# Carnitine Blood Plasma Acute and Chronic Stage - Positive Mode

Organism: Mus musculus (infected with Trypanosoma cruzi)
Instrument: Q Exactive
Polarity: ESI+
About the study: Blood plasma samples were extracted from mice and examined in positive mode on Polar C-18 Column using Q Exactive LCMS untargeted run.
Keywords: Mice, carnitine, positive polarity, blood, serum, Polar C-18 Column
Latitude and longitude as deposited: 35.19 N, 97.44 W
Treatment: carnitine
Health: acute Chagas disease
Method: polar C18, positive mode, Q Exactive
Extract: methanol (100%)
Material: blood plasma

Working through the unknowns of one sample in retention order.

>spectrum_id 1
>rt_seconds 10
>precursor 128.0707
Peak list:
1) 55.0549: 0.11 = C4H7+
2) 58.0657: 0.06 = C3H8N+
3) 70.0658: 0.06 = C4H8N+
4) 82.0657: 1.00 = C5H8N+
5) 84.0811: 0.07 = C5H10N+
6) 86.0607: 0.41 = C4H8NO+
7) 91.9121: 0.05
8) 100.0759: 0.48 = C5H10NO+
9) 117.9907: 0.05
10) 125.1577: 0.05
11) 128.0707: 0.63 = C6H10NO2+ precursor
Call: The ion is C6H10NO2+. This scan alone may not settle the call. Confidence 0.98.

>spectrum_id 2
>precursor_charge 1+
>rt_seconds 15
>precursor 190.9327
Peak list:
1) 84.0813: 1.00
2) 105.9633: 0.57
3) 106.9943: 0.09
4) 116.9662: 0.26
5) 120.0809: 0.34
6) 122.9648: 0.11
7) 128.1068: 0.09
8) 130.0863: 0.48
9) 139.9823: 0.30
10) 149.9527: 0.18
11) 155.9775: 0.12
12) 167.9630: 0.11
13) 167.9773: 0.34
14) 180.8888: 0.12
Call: Likely inorganic or metal-containing ion. Confidence 0.65.

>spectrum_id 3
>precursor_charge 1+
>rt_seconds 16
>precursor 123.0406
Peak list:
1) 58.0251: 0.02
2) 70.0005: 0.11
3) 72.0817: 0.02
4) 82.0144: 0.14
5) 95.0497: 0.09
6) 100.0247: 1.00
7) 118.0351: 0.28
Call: Likely magnesium adduct ion: MgC4H7N2O+. Confidence 0.89.

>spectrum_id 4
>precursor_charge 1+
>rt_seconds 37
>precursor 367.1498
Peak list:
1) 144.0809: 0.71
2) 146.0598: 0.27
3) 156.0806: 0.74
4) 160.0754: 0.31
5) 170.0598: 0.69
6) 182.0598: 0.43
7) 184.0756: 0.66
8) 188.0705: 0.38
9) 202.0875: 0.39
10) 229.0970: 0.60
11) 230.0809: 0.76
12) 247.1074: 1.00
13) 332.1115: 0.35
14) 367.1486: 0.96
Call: The ion at 184.0756 would be the monomer if this is a proton-bound dimer. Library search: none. Formula: undetermined. By mass alone: 144.0809 C10H10N+.

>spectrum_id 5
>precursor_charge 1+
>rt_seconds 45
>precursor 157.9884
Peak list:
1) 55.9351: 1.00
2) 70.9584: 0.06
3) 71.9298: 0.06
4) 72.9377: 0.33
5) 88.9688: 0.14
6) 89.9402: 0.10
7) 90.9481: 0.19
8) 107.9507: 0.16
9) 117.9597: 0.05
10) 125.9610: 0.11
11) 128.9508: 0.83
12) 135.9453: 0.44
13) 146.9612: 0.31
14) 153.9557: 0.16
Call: Likely inorganic or metal-containing ion. Confidence 0.80.

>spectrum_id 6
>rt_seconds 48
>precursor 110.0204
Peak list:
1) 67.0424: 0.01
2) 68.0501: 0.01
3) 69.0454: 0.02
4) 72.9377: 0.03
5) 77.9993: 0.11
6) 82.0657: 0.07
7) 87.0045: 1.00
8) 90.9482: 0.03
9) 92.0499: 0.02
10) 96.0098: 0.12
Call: Likely magnesium adduct ion: MgC2H4N3O+. This scan alone may not settle the call. Confidence 0.90.

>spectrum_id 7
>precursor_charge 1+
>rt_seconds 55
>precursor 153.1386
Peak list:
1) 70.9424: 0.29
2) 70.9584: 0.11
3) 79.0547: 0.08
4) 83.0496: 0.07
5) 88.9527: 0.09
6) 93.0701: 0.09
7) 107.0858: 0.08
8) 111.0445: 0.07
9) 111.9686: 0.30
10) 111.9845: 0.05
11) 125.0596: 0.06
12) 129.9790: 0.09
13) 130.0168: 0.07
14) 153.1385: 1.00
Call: The ion is C9H17N2+. Another ion of the same compound would help confirm this.

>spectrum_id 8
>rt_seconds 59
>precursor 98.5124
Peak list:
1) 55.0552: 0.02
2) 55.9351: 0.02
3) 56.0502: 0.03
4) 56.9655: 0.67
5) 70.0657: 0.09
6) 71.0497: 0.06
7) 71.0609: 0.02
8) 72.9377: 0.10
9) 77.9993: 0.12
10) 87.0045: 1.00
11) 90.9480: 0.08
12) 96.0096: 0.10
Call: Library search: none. Formula: undetermined.

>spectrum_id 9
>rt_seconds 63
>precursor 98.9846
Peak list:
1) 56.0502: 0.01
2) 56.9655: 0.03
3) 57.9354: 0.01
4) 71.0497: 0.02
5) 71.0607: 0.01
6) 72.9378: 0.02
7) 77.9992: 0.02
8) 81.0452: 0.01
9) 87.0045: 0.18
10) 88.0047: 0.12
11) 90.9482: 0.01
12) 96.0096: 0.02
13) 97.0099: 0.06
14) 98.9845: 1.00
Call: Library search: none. Formula: undetermined.

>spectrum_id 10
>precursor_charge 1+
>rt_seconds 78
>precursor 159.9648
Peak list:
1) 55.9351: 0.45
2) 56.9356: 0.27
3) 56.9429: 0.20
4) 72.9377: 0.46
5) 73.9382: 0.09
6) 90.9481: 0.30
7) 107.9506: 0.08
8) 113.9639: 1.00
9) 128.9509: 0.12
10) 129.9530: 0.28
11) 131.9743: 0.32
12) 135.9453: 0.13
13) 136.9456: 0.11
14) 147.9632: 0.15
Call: Likely inorganic or metal-containing ion. Confidence 0.80.

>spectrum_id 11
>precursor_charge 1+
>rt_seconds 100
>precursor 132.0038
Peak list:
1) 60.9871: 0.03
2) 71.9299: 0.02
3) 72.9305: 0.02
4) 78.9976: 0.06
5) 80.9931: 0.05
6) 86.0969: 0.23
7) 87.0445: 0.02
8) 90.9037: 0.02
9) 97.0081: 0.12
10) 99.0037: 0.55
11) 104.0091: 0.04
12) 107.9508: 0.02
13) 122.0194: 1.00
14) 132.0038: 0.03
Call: Likely magnesium adduct ion: MgC4H5O2Na+. Confidence 0.94.

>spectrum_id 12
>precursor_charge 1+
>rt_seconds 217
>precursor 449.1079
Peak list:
1) 84.0449: 0.03
2) 86.0969: 0.02
3) 95.0495: 0.17 = C6H7O+
4) 107.0494: 0.18 = C7H7O+
5) 121.0287: 0.02
6) 123.0442: 0.53 = C7H7O2+
7) 151.0389: 0.13 = C8H7O3+
8) 153.0182: 0.08 = C7H5O4+
9) 179.0338: 0.20 = C9H7O4+
10) 199.0745: 0.01
11) 225.0540: 0.03
12) 227.0701: 0.11 = C14H11O3+
13) 255.0650: 0.15 = C15H11O4+
14) 273.0753: 1.00
Call: The ion is C21H21O11+. Confidence 0.99.

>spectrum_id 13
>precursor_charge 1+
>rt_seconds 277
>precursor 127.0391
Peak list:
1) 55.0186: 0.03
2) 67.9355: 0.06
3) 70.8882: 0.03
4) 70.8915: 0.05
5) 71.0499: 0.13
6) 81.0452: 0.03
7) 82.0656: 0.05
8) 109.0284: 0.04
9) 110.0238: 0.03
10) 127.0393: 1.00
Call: Tentative composition C6H7O3+.

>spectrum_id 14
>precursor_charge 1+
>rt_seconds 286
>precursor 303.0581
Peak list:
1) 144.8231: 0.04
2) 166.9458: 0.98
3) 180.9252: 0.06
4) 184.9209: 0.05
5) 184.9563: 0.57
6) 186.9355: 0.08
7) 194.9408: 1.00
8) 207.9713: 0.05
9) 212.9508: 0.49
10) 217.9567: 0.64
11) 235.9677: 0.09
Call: Likely inorganic or metal-containing ion. Confidence 0.80.

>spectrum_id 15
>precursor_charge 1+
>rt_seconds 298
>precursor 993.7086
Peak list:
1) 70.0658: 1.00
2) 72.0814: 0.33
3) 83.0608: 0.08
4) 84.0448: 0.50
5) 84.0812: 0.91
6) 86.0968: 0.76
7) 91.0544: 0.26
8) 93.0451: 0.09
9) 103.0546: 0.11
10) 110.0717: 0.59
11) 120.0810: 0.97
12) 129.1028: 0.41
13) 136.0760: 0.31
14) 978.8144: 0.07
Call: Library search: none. Formula: undetermined. By mass alone: 136.0760 C8H10NO+, 129.1028 C6H13N2O+, 120.0810 C8H10N+, 110.0717 C5H8N3+, 103.0546 C8H7+, 93.0451 C5H5N2+, 91.0544 C7H7+, 86.0968 C5H12N+, 84.0812 C5H10N+, 84.0448 C4H6NO+, 83.0608 C4H7N2+, 72.0814 C4H10N+, 70.0658 C4H8N+. Commonly read as 136.0760 (tyrosine immonium), 120.0810 (phenylalanine immonium), 110.0717 (histidine immonium), though other structures fit.
